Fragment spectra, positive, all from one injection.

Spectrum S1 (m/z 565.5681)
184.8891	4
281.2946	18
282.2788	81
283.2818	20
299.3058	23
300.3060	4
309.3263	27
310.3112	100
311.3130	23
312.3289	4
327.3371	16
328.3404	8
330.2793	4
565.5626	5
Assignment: Likely N-[2-(hexadecanoylamino)ethyl]octadecanamide, CCCCCCCCCCCCCCCCCC(=O)NCCNC(=O)CCCCCCCCCCCCCCC or a close isomer (C36H72N2O2, [M+H]+). Eluted at 9.3 min.
Possible structures for C36H72N2O2 [M+H]+ (probability): N-[2-(hexadecanoylamino)ethyl]octadecanamide, CCCCCCCCCCCCCCCCCC(=O)NCCNC(=O)CCCCCCCCCCCCCCC 0.73; something else 0.27
Peak formulas, by exact mass: 565.5626: precursor; 327.3371: C20H43N2O+; 310.3112: C20H40NO+; 309.3263: C20H41N2+; 299.3058: C18H39N2O+; 282.2788: C18H36NO+; 281.2946: C18H37N2+

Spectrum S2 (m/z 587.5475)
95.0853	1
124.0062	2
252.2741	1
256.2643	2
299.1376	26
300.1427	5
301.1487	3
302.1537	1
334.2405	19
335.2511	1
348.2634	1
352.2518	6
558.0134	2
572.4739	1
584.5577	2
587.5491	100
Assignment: The ion is C36H72N2NaO2+. This ion alone may not settle the call. Eluted at 9.3 min.

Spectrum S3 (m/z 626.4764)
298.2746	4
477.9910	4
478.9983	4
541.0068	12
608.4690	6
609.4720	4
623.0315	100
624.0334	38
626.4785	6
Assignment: The ion is C34H69NNaO5S+. This ion alone may not settle the call. Much of the strong signal is not assigned to this ion. Eluted at 9.4 min.

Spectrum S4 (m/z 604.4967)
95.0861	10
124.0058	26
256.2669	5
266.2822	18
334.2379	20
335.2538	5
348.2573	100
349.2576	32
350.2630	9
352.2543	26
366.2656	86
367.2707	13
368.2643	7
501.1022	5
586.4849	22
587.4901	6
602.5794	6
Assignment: Mass differences fit H2O to 586.4849. By mass alone: 95.0861 C7H11+. Eluted at 9.4 min.

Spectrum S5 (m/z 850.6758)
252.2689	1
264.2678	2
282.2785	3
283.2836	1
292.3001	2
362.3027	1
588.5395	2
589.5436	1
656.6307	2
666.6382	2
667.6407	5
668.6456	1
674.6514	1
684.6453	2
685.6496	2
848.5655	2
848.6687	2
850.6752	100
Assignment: Probably HexCer 42:1;O3, C48H93NO9, as [M+Na]+. This ion alone may not settle the call. Eluted at 9.5 min.
Peak formulas, by exact mass: 850.6752: precursor; 685.6496: C46H85O3+; 667.6407: C46H83O2+; 666.6382: C42H84NO4+; 589.5436: C38H71NO3+•; 362.3027: C21H41NNaO2+; 292.3001: C20H38N+; 282.2785: C18H36NO+; 264.2678: C18H34N+; 252.2689: C17H34N+

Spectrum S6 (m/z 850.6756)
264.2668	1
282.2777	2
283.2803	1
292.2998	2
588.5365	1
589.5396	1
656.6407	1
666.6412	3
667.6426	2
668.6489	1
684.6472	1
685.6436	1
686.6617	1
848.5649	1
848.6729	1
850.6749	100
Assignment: Probably HexCer 42:1;O3, C48H93NO9, as [M+Na]+. This ion alone may not settle the call. Eluted at 9.6 min.
Peak formulas, by exact mass: 850.6749: precursor; 686.6617: C42H88NO5+; 685.6436: C44H86NaO3+; 684.6472: C42H86NO5+; 666.6412: C42H84NO4+; 589.5396: C35H73O6+; 588.5365: C38H70NO3+; 292.2998: C20H38N+; 282.2777: C18H36NO+

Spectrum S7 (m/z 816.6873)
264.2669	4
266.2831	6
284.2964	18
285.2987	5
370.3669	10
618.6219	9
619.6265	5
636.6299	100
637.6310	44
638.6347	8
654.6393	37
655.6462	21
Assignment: Likely formula C47H93NO9 ([M+H]+, ion C47H94NO9+). Eluted at 9.6 min.
Peak formulas, by exact mass: 654.6393: C41H84NO4+; 636.6299: C41H82NO3+; 370.3669: C23H48NO2+; 266.2831: C18H36N+; 264.2669: C18H34N+

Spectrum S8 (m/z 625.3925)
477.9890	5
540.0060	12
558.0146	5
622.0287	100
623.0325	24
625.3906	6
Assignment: The ion is C32H58NaO10+. This ion alone may not settle the call. Much of the strong signal is not assigned to this ion. Eluted at 9.8 min.

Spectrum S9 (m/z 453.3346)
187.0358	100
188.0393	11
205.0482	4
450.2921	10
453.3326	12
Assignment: Best ion formula, uncertain: C28H46NaO3+. Eluted at 9.9 min.
Possible structures for C28H46O3 [M+Na]+ (probability): Cc1c(O)cc2c(c1C=O)OC(C)(CCCC(C)CCCC(C)CCCC(C)C)CC2 0.11; Cc1cc(O)c(C=O)c2c1OC(C)(CCCC(C)CCCC(C)CCCC(C)C)CC2 0.10; CC(=O)c1c(O)ccc2c1OC(C)(CCCC(C)CCCC(C)CCCC(C)C)CC2 0.06; CC(=O)c1cc2c(cc1O)OC(C)(CCCC(C)CCCC(C)CCCC(C)C)CC2 0.04; something else 0.69
Peak formulas, by exact mass: 453.3326: precursor; 187.0358: C9H8NaO3+

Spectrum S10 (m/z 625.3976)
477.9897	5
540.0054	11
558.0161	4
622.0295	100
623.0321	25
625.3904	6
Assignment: Best ion formula, uncertain: C34H57O10+. The call may need more than this one scan. Much of the strong signal is not assigned to this ion. Eluted at 9.9 min.

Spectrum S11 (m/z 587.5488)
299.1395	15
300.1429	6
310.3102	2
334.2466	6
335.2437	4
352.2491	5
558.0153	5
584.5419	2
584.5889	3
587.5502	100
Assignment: The ion is C36H72N2NaO2+. This ion alone may not settle the call. Eluted at 9.9 min.

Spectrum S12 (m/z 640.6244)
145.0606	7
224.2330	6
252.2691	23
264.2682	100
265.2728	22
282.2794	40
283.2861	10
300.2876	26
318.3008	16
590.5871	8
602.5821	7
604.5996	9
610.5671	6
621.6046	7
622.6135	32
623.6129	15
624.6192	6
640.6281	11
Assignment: Best ion formula, uncertain: C40H82NO4+. Class: Sphingolipids. Eluted at 9.9 min.
Peak formulas, by exact mass: 640.6281: precursor; 622.6135: C40H80NO3+ (loss of H2O); 604.5996: C40H78NO2+ (loss of 2 H2O); 590.5871: C39H76NO2+ (loss of CH6O2); 318.3008: C18H40NO3+; 282.2794: C18H36NO+; 264.2682: C18H34N+; 252.2691: C17H34N+

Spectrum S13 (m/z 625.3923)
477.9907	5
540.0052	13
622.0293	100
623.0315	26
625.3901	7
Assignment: The ion is C32H58NaO10+. This ion alone may not settle the call. Much of the strong signal is not assigned to this ion. Eluted at 9.9 min.

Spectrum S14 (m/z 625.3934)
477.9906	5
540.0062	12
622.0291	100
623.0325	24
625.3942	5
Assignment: The ion is C32H58NaO10+. This ion alone may not settle the call. Much of the strong signal is not assigned to this ion. Eluted at 9.9 min.

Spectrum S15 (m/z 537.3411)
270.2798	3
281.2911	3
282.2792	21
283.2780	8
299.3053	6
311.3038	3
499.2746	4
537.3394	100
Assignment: Best ion formula, uncertain: C28H50NaO8+. This ion alone may not settle the call. Eluted at 10.0 min.

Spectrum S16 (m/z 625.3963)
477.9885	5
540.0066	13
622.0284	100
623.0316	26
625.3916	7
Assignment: Best ion formula, uncertain: C34H57O10+. The call may need more than this one scan. Much of the strong signal is not assigned to this ion. Eluted at 10.1 min.

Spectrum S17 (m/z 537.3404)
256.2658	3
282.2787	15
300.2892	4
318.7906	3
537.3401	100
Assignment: Best ion formula, uncertain: C28H50NaO8+. This ion alone may not settle the call. Eluted at 10.1 min.

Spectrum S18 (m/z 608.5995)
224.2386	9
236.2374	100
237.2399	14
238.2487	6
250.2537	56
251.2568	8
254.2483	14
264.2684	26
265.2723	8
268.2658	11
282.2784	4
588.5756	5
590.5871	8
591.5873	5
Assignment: A weak lead: Cer 39:1;O2, C39H77NO3, [M+H]+. Eluted at 10.1 min.
Peak formulas, by exact mass: 590.5871: C39H76NO2+ (loss of H2O); 282.2784: C18H36NO+; 264.2684: C18H34N+; 254.2483: C16H32NO+; 250.2537: C17H32N+; 236.2374: C16H30N+

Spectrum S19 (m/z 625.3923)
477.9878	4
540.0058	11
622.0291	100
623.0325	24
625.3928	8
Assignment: Best ion formula, uncertain: C34H57O10+. The call may need more than this one scan. Much of the strong signal is not assigned to this ion. Eluted at 10.1 min.

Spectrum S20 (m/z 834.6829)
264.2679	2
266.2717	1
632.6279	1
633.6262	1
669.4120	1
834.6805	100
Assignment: Best ion formula, uncertain: C50H92NO8+. A better scan would help confirm this. Eluted at 10.1 min.

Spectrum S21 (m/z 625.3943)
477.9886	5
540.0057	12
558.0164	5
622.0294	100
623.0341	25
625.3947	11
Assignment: Best ion formula, uncertain: C34H57O10+. The call may need more than this one scan. Much of the strong signal is not assigned to this ion. Eluted at 10.2 min.

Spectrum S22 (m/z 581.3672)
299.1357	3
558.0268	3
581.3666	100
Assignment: Best ion formula, uncertain: C32H53O9+. A better scan would help confirm this. Eluted at 10.3 min.

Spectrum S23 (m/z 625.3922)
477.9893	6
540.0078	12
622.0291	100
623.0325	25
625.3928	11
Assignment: Best ion formula, uncertain: C32H58NaO10+. This ion alone may not settle the call. Much of the strong signal is not assigned to this ion. Eluted at 10.3 min.

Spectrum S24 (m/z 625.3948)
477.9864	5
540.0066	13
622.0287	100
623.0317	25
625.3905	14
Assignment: Best ion formula, uncertain: C32H58NaO10+. This ion alone may not settle the call. Much of the strong signal is not assigned to this ion. Eluted at 10.4 min.

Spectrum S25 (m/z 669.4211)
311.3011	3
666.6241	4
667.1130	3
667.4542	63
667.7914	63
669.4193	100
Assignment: Best ion formula, uncertain: C34H62NaO11+. This ion alone may not settle the call. Eluted at 10.4 min.

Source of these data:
Organism: Homo sapiens
Mass spectrometer: maXis
Preparation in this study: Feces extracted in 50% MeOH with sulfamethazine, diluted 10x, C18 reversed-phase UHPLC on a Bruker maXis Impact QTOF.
Treatment: with buffer
Clinical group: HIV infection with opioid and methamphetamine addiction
Material: feces
Method: C18 RP-UHPLC, Bruker maXis Impact
Extract: 50% methanol
Data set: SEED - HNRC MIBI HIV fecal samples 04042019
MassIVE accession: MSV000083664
